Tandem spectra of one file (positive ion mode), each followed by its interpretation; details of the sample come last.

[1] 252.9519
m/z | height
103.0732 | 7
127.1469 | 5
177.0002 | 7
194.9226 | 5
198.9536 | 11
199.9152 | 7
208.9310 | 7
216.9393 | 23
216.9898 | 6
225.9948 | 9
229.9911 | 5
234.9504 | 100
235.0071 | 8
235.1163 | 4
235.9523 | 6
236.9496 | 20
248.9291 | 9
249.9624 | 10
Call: Likely inorganic or metal-containing ion. A better scan would help confirm this. Confidence 0.78. Observed at 1.4 min.

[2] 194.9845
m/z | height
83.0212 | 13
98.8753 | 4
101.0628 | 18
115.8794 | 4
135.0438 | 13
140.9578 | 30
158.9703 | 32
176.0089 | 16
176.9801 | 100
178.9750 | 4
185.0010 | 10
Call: Likely inorganic or metal-containing ion. A better scan would help confirm this. Confidence 0.77. Observed at 1.0 min.

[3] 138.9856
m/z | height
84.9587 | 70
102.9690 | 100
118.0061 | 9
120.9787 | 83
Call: Likely inorganic or metal-containing ion. A better scan would help confirm this. Confidence 0.72. Observed at 1.6 min.

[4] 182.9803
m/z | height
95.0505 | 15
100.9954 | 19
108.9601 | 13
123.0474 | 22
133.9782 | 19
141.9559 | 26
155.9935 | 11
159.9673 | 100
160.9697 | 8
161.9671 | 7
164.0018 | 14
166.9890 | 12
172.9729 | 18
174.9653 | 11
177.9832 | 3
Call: Likely inorganic or metal-containing ion. A better scan would help confirm this. Confidence 0.78. Observed at 1.1 min.

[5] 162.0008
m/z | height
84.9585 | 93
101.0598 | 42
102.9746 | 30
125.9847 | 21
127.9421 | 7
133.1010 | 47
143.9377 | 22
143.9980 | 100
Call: Likely inorganic or metal-containing ion. A better scan would help confirm this. Confidence 0.69. Observed at 1.5 min.

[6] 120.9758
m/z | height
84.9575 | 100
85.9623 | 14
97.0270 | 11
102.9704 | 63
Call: Likely inorganic or metal-containing ion. Confidence 0.80. Observed at 1.4 min.

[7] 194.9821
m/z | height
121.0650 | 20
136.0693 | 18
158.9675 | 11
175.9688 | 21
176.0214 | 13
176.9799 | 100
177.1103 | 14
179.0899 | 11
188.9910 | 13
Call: Likely inorganic or metal-containing ion. Confidence 0.80. Observed at 1.5 min.

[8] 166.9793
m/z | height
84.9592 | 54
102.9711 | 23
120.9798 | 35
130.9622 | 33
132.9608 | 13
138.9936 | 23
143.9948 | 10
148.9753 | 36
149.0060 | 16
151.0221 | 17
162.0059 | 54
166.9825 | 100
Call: Likely inorganic or metal-containing ion. A better scan would help confirm this. Confidence 0.78. Observed at 1.3 min.

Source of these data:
Organism: Homo sapiens
MS platform: maXis
Preparation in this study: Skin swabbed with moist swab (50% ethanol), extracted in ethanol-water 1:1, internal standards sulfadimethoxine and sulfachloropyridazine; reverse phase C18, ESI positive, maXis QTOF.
Material: facial skin swab
Method: C18 reverse phase, ESI positive, maXis
Extract: ethanol-water 1:1
Clinical group: healthy
Data set: Shiseido skin samples
